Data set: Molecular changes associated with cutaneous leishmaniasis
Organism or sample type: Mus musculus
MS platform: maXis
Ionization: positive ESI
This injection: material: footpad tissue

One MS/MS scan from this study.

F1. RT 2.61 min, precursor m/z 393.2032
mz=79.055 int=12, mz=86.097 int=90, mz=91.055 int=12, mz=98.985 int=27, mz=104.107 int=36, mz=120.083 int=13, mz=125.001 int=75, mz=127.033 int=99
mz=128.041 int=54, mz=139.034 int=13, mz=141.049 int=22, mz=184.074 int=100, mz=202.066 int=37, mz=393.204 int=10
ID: Fragments with one fitting formula: 104.107 C5H14NO+, 86.097 C5H12N+. No confident formula. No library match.
